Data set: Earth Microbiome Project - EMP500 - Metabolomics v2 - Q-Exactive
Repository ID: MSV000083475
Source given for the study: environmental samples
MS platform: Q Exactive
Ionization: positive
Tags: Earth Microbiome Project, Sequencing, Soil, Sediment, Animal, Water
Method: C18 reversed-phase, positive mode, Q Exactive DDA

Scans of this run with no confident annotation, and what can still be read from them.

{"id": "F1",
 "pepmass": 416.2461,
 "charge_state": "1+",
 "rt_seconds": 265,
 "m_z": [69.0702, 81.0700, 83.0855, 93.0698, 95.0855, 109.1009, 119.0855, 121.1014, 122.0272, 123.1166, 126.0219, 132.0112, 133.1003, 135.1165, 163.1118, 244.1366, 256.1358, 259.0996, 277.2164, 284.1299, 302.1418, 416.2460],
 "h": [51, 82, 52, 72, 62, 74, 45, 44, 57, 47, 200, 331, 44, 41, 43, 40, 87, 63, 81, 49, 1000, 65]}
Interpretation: Formula candidates: C21H38NO5S+, score 0.79. If right, neutral C21H37NO5S, [M+H]+. Assuming C21H38NO5S+: fragments: 302.1418 C14H24NO4S+, 277.2164 C18H29O2+, 259.0996 C12H19O4S+, 256.1358 C13H22NO2S+, 244.1366 C12H22NO2S+, 163.1118 C11H15O+, 135.1165 C10H15+, 133.1003 C10H13+, 132.0112 C4H6NO2S+, 126.0219 C2H8NO3S+, 123.1166 C9H15+, 122.0272 C3H8NO2S+, 121.1014 C9H13+, 119.0855 C9H11+, 109.1009 C8H13+, 95.0855 C7H11+, 93.0698 C7H9+, 83.0855 C6H11+, 81.0700 C6H9+, 69.0702 C5H9+. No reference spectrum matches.

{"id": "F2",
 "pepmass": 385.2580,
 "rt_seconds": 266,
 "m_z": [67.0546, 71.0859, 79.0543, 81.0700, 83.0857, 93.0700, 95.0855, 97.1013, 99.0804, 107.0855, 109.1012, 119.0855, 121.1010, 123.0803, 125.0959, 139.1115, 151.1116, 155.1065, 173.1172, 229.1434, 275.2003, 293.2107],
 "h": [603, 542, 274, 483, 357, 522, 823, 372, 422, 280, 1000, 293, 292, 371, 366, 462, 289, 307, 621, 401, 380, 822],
 "ann": ["C5H7+", "C5H11+", "C6H7+", "C6H9+", "C6H11+", "C7H9+", "C7H11+", "C7H13+", "C6H11O+", "C8H11+", "C8H13+", "C9H11+", "C9H13+", "C8H11O+", "C8H13O+", "C9H15O+", "C10H15O+", "C9H15O2+", "C9H17O3+", "C12H21O4+ (loss of C9H16O2)", "C18H27O2+ (loss of C3H10O4)", "C18H29O3+ (loss of C3H8O3)"]}
Interpretation: Tentatively the lipid MG 18:3;O2 (C21H36O6, [M+H]+).

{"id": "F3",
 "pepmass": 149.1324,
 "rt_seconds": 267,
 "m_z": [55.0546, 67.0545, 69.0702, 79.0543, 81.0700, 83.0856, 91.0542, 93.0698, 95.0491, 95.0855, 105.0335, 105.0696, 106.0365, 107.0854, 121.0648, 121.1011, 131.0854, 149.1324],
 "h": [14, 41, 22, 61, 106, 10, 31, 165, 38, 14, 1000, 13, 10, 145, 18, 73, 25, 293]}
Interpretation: The ion is C11H17+.

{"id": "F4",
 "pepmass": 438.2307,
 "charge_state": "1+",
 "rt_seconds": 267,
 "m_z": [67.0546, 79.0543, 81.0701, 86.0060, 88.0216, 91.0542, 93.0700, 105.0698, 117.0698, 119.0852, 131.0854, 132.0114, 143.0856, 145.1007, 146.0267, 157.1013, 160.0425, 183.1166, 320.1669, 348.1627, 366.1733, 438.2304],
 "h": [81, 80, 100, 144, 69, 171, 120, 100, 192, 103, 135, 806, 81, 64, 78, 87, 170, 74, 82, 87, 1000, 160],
 "ann": ["C5H7+", "C6H7+", "C6H9+", "C3H4NS+", "C3H6NS+", "C7H7+", "C7H9+", "C8H9+", "C9H9+", "C9H11+", "C10H11+", "C4H6NO2S+", "C11H11+", "C11H13+", "C5H8NO2S+", "C12H13+", "C6H10NO2S+", "C14H15+", "C18H26NO2S+ (loss of C5H10O3)", "C19H26NO3S+ (loss of C4H10O2)", "C19H28NO4S+ (loss of C4H8O)", "C23H36NO5S+ (precursor)"]}
Interpretation: Best ion formula, uncertain: C23H36NO5S+.

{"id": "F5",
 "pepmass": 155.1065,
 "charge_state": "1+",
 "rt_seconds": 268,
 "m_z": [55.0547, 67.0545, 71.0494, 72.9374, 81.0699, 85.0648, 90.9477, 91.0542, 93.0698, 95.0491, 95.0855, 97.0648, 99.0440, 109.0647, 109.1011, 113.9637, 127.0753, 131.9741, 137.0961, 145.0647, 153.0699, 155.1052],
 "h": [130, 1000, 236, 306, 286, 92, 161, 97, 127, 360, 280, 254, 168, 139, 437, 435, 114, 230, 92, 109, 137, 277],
 "ann": ["C4H7+ (loss of C5H8O2)", "C5H7+ (loss of C4H8O2)", "C4H7O+ (loss of C5H8O)", "", "C6H9+ (loss of C3H6O2)", "C5H9O+ (loss of C4H6O)", "", "C7H7+ (loss of C2H8O2)", "C7H9+ (loss of C2H6O2)", "C6H7O+ (loss of C3H8O)", "C7H11+ (loss of C2H4O2)", "C6H9O+ (loss of C3H6O)", "C5H7O2+ (loss of C4H8)", "C7H9O+ (loss of C2H6O)", "C8H13+ (loss of CH2O2)", "", "C7H11O2+ (loss of C2H4)", "", "C9H13O+ (loss of H2O)", "", "", "C9H15O2+ (precursor)"]}
Interpretation: Ion C9H15O2+, likely [M+H]+ of C9H14O2; structure open.
Chance of each structure for C9H14O2 [M+H]+: 5-pent-1-enyloxolan-2-one, CCCC=CC1CCC(=O)O1: 0.20; other: 0.80

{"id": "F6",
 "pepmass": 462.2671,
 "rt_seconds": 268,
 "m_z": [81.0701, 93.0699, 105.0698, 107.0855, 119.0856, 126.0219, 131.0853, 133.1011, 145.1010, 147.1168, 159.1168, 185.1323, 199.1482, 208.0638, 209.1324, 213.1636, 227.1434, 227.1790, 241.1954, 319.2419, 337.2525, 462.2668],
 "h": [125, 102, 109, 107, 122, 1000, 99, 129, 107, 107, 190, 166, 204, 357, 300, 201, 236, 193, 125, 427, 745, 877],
 "ann": ["C6H9+", "C7H9+", "C8H9+", "C8H11+", "C9H11+", "C2H8NO3S+", "C10H11+", "C10H13+", "C11H13+", "C11H15+", "C12H15+", "C14H17+", "C15H19+", "C7H14NO4S+", "C16H17+", "C16H21+", "C16H19O+", "C17H23+", "C18H25+", "C24H31+ (loss of C2H9NO4S)", "C24H33O+ (loss of C2H7NO3S)", "C26H40NO4S+ (precursor)"]}
Interpretation: Best ion formula, uncertain: C26H40NO4S+.

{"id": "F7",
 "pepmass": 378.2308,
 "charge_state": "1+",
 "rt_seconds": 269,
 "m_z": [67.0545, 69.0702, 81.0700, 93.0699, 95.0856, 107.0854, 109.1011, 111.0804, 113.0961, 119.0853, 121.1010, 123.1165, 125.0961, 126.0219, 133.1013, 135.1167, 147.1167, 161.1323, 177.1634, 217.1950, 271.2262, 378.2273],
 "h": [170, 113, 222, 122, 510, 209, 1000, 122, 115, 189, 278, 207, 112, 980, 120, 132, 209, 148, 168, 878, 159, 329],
 "ann": ["C5H7+", "C5H9+", "C6H9+", "C7H9+", "C7H11+", "C8H11+", "C8H13+", "C7H11O+", "C7H13O+", "C9H11+", "C9H13+", "C9H15+", "C8H13O+", "C2H8NO3S+", "C10H13+", "C10H15+", "C11H15+", "C12H17+", "C13H21+", "C16H25+ (loss of C2H11NO5S)", "C16H31O3+ (loss of C2H5NO2S)", "C18H36NO5S+ (precursor)"]}
Interpretation: Ion C18H36NO5S+, likely [M+H]+ of C18H35NO5S; structure open.
Chance of each structure for C18H35NO5S [M+H]+: CCCCCCCC(=O)CCCCCCCC(=O)NCCS(=O)(=O)O (in silico): 0.09; CC(=O)CCCCCCCCCCCCCC(=O)NCCS(=O)(=O)O (in silico): 0.03; other: 0.88

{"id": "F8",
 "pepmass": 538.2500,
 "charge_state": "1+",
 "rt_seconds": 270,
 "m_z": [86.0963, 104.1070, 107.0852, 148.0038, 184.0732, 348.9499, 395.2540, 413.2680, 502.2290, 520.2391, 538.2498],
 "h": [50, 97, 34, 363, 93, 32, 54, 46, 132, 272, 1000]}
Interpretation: Precursor loses H2O to 520.2391, 2 H2O to 502.2290. Small ions: 107.0852 C8H11+, 104.1070 C5H14NO+, 86.0963 C5H12N+. Often a marker: 104.1070 (choline); isomers are possible. Formula candidates: C27H41ClN3O4S+, score 0.15. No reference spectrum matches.

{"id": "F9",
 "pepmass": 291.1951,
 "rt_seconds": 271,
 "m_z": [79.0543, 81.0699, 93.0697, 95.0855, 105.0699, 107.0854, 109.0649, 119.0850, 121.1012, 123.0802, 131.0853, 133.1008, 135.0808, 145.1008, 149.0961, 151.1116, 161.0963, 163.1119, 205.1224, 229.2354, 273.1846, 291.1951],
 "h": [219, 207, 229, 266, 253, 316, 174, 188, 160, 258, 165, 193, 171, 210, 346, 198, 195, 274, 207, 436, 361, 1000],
 "ann": ["C6H7+", "C6H9+", "C7H9+ (loss of C11H18O3)", "C7H11+ (loss of C11H16O3)", "C8H9+ (loss of C10H18O3)", "C8H11+ (loss of C10H16O3)", "C7H9O+ (loss of C11H18O2)", "C9H11+ (loss of C9H16O3)", "C9H13+ (loss of C9H14O3)", "C8H11O+ (loss of C10H16O2)", "C10H11+ (loss of C8H16O3)", "C10H13+ (loss of C8H14O3)", "C9H11O+ (loss of C9H16O2)", "C11H13+ (loss of C7H14O3)", "C10H13O+ (loss of C8H14O2)", "C10H15O+ (loss of C8H12O2)", "C11H13O+ (loss of C7H14O2)", "C11H15O+ (loss of C7H12O2)", "C13H17O2+ (loss of C5H10O)", "", "C18H25O2+ (loss of H2O)", "C18H27O3+ (precursor)"]}
Interpretation: The ion is C18H27O3+. This scan alone may not settle the call.
Chance of each structure for C18H26O3 [M+H]+: Ecklonialactone A, CCC1OC(=O)CCCCC=CCC=CC2C1CC1OC12: 0.07; other: 0.93

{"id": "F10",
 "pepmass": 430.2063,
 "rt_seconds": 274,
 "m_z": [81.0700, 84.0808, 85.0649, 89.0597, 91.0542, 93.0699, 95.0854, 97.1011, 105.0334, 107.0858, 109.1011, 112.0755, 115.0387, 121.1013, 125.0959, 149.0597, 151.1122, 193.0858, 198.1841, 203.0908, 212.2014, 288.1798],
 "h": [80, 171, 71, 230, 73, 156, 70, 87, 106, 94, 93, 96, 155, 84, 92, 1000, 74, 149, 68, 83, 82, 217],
 "ann": ["C6H9+", "C5H10N+", "C5H9O+", "C4H9O2+", "C7H7+", "C7H9+", "C7H11+", "C7H13+", "C7H5O+", "C8H11+", "C8H13+", "C6H10NO+", "C5H7O3+", "C9H13+", "C8H13O+", "C9H9O2+", "C10H15O+", "C11H13O3+", "", "C9H15O5+", "C13H26NO+", "C14H26NO5+ (loss of C6H6O4)"]}
Interpretation: Best ion formula, uncertain: C20H32NO9+. This scan alone may not settle the call.

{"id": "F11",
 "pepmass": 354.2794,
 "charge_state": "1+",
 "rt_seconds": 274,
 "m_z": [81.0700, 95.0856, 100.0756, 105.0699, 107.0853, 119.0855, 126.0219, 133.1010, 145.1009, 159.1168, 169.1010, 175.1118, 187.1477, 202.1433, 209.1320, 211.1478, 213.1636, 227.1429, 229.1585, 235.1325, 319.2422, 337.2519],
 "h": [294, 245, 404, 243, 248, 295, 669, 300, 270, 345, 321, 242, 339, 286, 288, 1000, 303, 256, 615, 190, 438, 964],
 "ann": ["C6H9+", "C7H11+", "C5H10NO+", "C8H9+", "C8H11+", "C9H11+", "", "C10H13+", "C11H13+", "C12H15+ (loss of C12H21NO)", "C13H13+ (loss of C11H23NO)", "C12H15O+ (loss of C12H21N)", "C14H19+ (loss of C10H17NO)", "", "C16H17+ (loss of C8H19NO)", "C16H19+ (loss of C8H17NO)", "C16H21+ (loss of C8H15NO)", "C16H19O+ (loss of C8H17N)", "C16H21O+ (loss of C8H15N)", "", "C24H31+ (loss of H2O + NH3)", "C24H33O+ (loss of NH3)"]}
Interpretation: Best ion formula, uncertain: C24H36NO+. This ion alone may not settle the call.

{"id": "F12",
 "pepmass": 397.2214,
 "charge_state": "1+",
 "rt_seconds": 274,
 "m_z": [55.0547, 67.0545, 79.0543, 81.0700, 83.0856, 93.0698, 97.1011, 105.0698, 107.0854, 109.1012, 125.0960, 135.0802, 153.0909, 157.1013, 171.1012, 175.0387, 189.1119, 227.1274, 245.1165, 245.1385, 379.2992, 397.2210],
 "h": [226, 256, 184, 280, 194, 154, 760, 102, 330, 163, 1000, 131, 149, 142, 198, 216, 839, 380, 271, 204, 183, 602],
 "ann": ["C4H7+", "C5H7+", "C6H7+", "C6H9+", "C6H11+", "C7H9+", "C7H13+", "C8H9+", "C8H11+", "C8H13+", "C8H13O+", "C9H11O+", "C9H13O2+", "C12H13+", "C9H15O3+", "C10H7O3+", "C9H17O4+", "C12H19O4+ (loss of C9H14O3)", "", "C12H21O5+ (loss of C9H12O2)", "", "C21H33O7+ (precursor)"]}
Interpretation: Best ion formula, uncertain: C21H33O7+. This ion alone may not settle the call.

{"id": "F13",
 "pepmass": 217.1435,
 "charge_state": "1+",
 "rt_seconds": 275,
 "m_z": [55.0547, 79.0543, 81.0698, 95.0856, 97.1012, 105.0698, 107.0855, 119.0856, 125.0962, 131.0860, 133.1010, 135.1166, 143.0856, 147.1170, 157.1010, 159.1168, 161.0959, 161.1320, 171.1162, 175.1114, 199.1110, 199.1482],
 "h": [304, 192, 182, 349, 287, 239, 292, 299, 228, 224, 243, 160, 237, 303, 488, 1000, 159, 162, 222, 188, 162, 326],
 "ann": ["C4H7+ (loss of C7H14O4)", "C6H7+ (loss of C5H14O4)", "C6H9+ (loss of C5H12O4)", "C7H11+ (loss of C4H10O4)", "C7H13+ (loss of C4H8O4)", "C8H9+ (loss of C3H12O4)", "C8H11+ (loss of C3H10O4)", "C9H11+ (loss of C2H10O4)", "C8H13O+ (loss of C3H8O3)", "C10H11+ (loss of CH10O4)", "C10H13+ (loss of CH8O4)", "C10H15+ (loss of CH6O4)", "", "", "", "", "", "", "", "", "", ""]}
Interpretation: Best ion formula, uncertain: C11H21O4+.

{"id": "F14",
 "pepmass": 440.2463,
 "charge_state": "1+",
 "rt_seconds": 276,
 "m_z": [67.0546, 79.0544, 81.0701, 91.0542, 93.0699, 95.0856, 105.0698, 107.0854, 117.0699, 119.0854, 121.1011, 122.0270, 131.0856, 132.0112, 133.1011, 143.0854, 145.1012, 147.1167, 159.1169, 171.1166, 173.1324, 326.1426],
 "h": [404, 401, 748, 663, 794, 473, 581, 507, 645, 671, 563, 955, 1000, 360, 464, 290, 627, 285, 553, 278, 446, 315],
 "ann": ["C5H7+", "C6H7+", "C6H9+", "C7H7+", "C7H9+", "C7H11+", "C8H9+", "C8H11+", "C9H9+", "C9H11+", "C9H13+", "C3H8NO2S+", "C10H11+", "C4H6NO2S+", "C10H13+", "C11H11+", "C11H13+", "C11H15+", "C12H15+", "C13H15+", "C13H17+", "C16H24NO4S+ (loss of C7H14O)"]}
Interpretation: Best ion formula, uncertain: C23H38NO5S+.

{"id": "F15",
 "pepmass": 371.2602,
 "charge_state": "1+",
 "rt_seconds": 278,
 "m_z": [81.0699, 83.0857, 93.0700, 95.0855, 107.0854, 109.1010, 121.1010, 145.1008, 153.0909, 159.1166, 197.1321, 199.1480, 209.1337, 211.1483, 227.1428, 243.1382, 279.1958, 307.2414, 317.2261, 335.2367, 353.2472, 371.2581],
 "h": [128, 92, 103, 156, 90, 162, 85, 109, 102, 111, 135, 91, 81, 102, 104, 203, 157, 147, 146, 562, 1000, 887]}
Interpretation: Small ions: 159.1166 C12H15+, 153.0909 C9H13O2+, 145.1008 C11H13+, 121.1010 C9H13+, 109.1010 C8H13+, 107.0854 C8H11+, 95.0855 C7H11+, 93.0700 C7H9+, 83.0857 C6H11+, 81.0699 C6H9+. No formula scored well. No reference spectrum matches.

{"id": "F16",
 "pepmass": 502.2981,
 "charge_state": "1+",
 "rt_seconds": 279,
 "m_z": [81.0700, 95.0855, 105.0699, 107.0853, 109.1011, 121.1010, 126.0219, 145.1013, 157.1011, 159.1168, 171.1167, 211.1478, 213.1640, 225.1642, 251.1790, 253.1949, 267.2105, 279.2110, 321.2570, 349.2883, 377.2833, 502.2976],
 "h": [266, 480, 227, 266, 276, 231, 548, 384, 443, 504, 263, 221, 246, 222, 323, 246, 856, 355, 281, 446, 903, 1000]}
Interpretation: Formula candidates: C29H44NO4S+, score 0.82. If right, neutral C29H43NO4S, [M+H]+. Assuming C29H44NO4S+: peaks explained: 377.2833 C27H37O+, 349.2883 C26H37+, 321.2570 C24H33+, 279.2110 C21H27+, 267.2105 C20H27+, 253.1949 C19H25+, 251.1790 C19H23+, 225.1642 C17H21+, 213.1640 C16H21+, 211.1478 C16H19+, 171.1167 C13H15+, 159.1168 C12H15+, 157.1011 C12H13+, 145.1013 C11H13+, 126.0219 C2H8NO3S+, 121.1010 C9H13+, 109.1011 C8H13+, 107.0853 C8H11+, 105.0699 C8H9+, 95.0855 C7H11+, 81.0700 C6H9+. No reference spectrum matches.

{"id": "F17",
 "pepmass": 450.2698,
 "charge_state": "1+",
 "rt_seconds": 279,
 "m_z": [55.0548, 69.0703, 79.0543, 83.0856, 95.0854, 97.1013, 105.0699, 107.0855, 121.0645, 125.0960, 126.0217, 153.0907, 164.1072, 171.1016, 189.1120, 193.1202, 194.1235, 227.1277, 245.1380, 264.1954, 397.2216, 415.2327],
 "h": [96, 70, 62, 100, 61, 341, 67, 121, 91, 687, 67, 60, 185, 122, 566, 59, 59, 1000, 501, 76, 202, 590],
 "ann": ["C4H7+", "C5H9+", "C6H7+", "C6H11+", "C7H11+", "C7H13+", "C8H9+", "C8H11+", "C8H9O+", "C8H13O+", "", "C9H13O2+", "C10H14NO+", "C9H15O3+", "C9H17O4+", "", "", "C12H19O4+", "C12H21O5+", "", "C21H33O7+ (loss of 2 H2O + NH3)", "C21H35O8+ (loss of H2O + NH3)"]}
Interpretation: Best ion formula, uncertain: C21H40NO9+.

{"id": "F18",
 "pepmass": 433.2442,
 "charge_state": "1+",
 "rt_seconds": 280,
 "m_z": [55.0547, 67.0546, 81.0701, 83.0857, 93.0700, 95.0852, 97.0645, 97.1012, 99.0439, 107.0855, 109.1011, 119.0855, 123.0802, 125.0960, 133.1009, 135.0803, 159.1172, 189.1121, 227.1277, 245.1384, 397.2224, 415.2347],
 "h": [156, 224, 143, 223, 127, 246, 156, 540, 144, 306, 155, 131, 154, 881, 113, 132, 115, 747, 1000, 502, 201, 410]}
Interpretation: Likely magnesium adduct ion: MgC18H39N3O5S+.

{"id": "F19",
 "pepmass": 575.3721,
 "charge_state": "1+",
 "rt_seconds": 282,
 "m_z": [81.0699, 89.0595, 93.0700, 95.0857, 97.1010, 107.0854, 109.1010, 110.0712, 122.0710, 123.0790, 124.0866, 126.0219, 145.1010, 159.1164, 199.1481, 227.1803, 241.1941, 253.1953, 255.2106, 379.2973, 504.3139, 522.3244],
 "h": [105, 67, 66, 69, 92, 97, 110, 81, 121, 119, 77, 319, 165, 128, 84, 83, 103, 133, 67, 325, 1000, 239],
 "ann": ["C6H9+", "", "C7H9+", "C7H11+", "C7H13+", "C8H11+", "C8H13+", "", "", "", "", "C2H8NO3S+", "C11H13+", "C12H15+", "C15H19+", "C17H23+", "C18H25+", "C19H25+", "C19H27+", "", "C29H46NO4S+ (loss of H9NO3)", "C29H48NO5S+ (loss of 2 H2O + NH3)"]}
Interpretation: Tentatively CC(CCCC(C)C1CCC2C3C(O)CC4CC(O)CCC4(C)C3CC(O)C12C)C(=O)NCCS(=O)(=O)O or a related isomer (C29H51NO7S, [M+NH4]+). Likely class: Steroids and steroid derivatives.
Chance of each structure for C29H51NO7S [M+NH4]+: CC(CCCC(C)C1CCC2C3C(O)CC4CC(O)CCC4(C)C3CC(O)C12C)C(=O)NCCS(=O)(=O)O: 0.21; CC(CCCC(C)C1CCC2C3C(O)CC4CC(O)CC(O)C4(C)C3CCC12C)C(=O)NCCS(=O)(=O)O: 0.04; other: 0.75

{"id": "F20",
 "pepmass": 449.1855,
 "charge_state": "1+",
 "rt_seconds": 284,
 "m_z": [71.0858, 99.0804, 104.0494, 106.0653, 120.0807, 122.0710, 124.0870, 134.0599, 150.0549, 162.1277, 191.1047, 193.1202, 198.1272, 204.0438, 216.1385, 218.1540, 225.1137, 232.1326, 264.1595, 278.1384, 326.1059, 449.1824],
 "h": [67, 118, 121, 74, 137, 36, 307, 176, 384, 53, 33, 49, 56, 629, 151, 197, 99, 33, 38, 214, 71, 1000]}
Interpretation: Formula candidates: C21H29N4O5S+, score 0.68. If right, neutral C21H28N4O5S, [M+H]+. Assuming C21H29N4O5S+: fragment formulas: 326.1059 C15H20NO5S+, 278.1384 C15H20NO4+, 264.1595 C15H22NO3+, 232.1326 C14H18NO2+, 225.1137 C13H13N4+, 218.1540 C14H20NO+, 216.1385 C14H18NO+, 198.1272 C14H16N+, 162.1277 C11H16N+, 150.0549 C8H8NO2+, 134.0599 C8H8NO+, 124.0870 C6H10N3+, 122.0710 C6H8N3+, 120.0807 C8H10N+, 106.0653 C7H8N+, 104.0494 C7H6N+, 99.0804 C6H11O+, 71.0858 C5H11+. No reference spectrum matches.

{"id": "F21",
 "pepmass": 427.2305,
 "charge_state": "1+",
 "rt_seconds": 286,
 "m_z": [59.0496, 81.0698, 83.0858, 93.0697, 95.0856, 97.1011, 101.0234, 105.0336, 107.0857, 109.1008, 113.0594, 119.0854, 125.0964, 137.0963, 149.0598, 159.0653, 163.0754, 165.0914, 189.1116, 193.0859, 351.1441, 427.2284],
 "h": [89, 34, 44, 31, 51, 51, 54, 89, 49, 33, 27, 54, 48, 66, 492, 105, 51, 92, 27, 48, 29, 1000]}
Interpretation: Small ions: 165.0914 C10H13O2+, 159.0653 C7H11O4+, 137.0963 C9H13O+, 125.0964 C8H13O+, 119.0854 C9H11+, 113.0594 C6H9O2+, 109.1008 C8H13+, 107.0857 C8H11+, 101.0234 C4H5O3+, 97.1011 C7H13+, 95.0856 C7H11+, 93.0697 C7H9+, 83.0858 C6H11+, 81.0698 C6H9+, 59.0496 C3H7O+. Formula candidates: C26H35O3S+, score 0.29; C20H36NaO8+, score 0.26. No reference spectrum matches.

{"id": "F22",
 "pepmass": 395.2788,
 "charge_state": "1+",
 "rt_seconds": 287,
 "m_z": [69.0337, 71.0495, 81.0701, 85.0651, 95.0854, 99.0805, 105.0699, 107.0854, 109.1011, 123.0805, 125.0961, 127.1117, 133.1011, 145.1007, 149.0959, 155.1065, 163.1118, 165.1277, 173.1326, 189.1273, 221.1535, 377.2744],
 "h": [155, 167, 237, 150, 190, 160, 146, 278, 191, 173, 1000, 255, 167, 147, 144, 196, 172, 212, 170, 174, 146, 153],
 "ann": ["C4H5O+", "C4H7O+", "C6H9+", "C5H9O+", "C7H11+", "C6H11O+", "C8H9+", "C8H11+", "C8H13+", "C8H11O+", "C8H13O+", "C8H15O+", "C10H13+", "C11H13+", "C10H13O+", "C9H15O2+", "C11H15O+", "C11H17O+", "C13H17+", "C13H17O+", "C14H21O2+ (loss of C9H18O3)", ""]}
Interpretation: The ion is C23H39O5+. This scan alone may not settle the call.
